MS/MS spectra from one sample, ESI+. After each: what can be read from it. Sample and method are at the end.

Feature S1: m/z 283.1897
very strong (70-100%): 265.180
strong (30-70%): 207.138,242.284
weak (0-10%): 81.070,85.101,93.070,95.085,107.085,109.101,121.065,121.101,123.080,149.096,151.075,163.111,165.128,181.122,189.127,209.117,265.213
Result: Mass differences fit H2O to 265.180. Peaks explained: 265.180 C16H25O3+, 209.117 C12H17O3+, 207.138 C13H19O2+, 165.128 C11H17O+, 121.101 C9H13+, 95.085 C7H11+. C16H27O4+; most likely C16H26O4 as [M+H]+. No structure assigned. Estimated probability 0.87. RT 10.2 min.
Possible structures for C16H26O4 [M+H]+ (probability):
  CC1CCC2C(C)C(C)OC3OC4(C)CCC1C32OO4: 0.33
  CCC1COC2OC3(C)CCC4C(C)CCC1C24OO3: 0.06
  CC1CCC2C(C)C(O)OC3CC4(C)CCC1C32OO4: 0.06
  something else: 0.55

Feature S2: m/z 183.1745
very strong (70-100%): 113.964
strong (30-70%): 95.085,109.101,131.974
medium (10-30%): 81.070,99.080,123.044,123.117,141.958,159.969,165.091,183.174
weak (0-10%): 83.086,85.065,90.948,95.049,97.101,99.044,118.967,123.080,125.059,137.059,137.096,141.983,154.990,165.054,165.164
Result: C12H23O+; most likely C12H22O as [M+H]+. No structure assigned. Some main peaks are unassigned, so the spectrum may be mixed. RT 10.2 min.

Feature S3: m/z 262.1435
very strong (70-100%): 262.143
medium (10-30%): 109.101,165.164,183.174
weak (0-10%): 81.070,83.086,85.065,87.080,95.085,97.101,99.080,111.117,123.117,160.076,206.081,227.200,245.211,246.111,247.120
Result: The ion is C15H20NO3+. A better scan would help confirm this. RT 10.2 min.

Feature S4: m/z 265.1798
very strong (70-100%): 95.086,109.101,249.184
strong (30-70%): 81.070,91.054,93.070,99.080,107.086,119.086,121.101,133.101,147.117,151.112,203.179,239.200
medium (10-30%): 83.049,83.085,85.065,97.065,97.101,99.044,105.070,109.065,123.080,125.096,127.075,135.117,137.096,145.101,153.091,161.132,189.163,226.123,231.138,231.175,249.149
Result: The ion is C16H25O3+. A better scan would help confirm this. Estimated probability 0.96. RT 10.3 min.

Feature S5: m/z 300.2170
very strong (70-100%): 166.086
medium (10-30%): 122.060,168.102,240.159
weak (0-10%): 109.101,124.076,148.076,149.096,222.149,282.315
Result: Small ions: 124.076 C7H10NO+. Candidate ion formulas, none certain: C16H30NO4+ (score 0.17, explains 71%). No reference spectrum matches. RT 10.3 min.

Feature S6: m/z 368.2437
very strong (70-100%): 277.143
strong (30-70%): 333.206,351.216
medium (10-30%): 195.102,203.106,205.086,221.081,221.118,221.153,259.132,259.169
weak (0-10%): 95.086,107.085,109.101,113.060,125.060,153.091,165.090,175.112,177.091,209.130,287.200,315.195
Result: Mass differences fit NH3 to 351.216, H2O + NH3 to 333.206. Ion formula probably C20H34NO5+. Some main peaks are unassigned, so the spectrum may be mixed. RT 10.4 min.

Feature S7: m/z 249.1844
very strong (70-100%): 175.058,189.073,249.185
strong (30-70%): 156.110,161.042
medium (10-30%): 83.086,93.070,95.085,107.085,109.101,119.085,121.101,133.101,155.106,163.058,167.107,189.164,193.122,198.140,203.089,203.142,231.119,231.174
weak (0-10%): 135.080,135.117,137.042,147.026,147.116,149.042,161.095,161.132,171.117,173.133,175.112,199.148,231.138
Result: Mass differences fit H2O to 231.174, C2H6O to 203.142, C4H8 to 193.122, C2H4O2 to 189.164. Fragments: 231.174 C16H23O+, 189.164 C14H21+, 167.107 C10H15O2+, 121.101 C9H13+, 95.085 C7H11+, 83.086 C6H11+. The ion is C16H25O2+. RT 10.5 min.

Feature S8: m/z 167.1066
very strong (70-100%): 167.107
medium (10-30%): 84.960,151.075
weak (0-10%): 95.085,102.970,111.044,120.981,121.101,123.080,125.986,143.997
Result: C10H15O2+; most likely C10H14O2 as [M+H]+. No structure assigned. RT 10.5 min.

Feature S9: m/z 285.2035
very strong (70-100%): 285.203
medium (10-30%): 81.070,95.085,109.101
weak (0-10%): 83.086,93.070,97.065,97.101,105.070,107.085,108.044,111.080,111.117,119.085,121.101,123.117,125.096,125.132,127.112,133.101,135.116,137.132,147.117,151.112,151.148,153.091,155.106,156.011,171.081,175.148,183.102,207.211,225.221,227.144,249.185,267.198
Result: C14H30NaO4+; most likely C14H30O4 as [M+Na]+. No structure assigned. This ion alone may not settle the call. Estimated probability 0.77. RT 10.6 min.

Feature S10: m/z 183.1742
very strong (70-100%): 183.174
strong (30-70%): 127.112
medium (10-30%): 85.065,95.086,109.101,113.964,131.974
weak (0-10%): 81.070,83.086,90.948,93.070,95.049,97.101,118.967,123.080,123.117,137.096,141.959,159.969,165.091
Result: Mass differences fit C4H8 to 127.112. C12H23O+; most likely C12H22O as [M+H]+. No structure assigned. Estimated probability 0.78. RT 10.6 min.

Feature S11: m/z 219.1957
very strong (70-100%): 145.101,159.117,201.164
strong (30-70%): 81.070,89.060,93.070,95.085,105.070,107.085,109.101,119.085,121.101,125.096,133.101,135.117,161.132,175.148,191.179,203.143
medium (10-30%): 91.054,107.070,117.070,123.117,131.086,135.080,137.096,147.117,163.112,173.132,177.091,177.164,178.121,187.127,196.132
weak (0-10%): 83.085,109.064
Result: C12H27O3+; most likely C12H26O3 as [M+H]+. No structure assigned. RT 10.6 min.

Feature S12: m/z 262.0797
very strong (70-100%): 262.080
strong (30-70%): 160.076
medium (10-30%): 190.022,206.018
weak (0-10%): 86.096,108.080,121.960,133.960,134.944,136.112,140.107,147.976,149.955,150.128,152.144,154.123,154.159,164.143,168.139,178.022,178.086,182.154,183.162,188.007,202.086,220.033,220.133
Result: Mass differences fit C4H8 to 206.018. C11H21BrNO+; most likely C11H20BrNO as [M+H]+. No structure assigned. Estimated probability 0.80. RT 10.7 min.

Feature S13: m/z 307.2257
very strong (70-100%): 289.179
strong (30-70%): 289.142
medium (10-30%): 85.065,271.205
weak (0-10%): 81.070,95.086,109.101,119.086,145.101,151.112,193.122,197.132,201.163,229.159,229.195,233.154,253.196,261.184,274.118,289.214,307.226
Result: Mass differences fit 2 H2O to 271.205. Ion formula probably C19H31O3+. RT 10.7 min.

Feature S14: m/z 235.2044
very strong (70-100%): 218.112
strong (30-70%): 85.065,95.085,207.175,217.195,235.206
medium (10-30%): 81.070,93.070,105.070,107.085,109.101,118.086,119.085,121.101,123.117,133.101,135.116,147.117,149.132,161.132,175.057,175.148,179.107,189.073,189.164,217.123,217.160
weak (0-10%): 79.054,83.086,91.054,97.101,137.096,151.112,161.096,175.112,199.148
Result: Mass differences fit H2O to 217.195, C2H6O to 189.164. Ion formula probably C16H27O+. Estimated probability 0.57. RT 10.7 min.

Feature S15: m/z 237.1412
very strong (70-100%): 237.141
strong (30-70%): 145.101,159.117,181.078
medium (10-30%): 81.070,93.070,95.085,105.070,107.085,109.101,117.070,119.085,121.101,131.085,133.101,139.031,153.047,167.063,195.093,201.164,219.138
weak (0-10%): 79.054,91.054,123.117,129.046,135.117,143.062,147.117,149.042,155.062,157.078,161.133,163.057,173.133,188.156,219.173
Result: Mass differences fit HCl to 201.164, C3H6 to 195.093, C4H8 to 181.078. Small ions: 159.117 C12H15+, 145.101 C11H13+, 105.070 C8H9+. Formula: undetermined. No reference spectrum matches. RT 10.8 min.

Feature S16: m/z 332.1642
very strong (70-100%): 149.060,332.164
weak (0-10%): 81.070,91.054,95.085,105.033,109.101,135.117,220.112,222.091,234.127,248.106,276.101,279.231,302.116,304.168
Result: Fragment formulas: 149.060 C9H9O2+, 135.117 C10H15+, 105.033 C7H5O+. Ion formula probably C22H22NO2+. Estimated probability 0.81. RT 10.8 min.
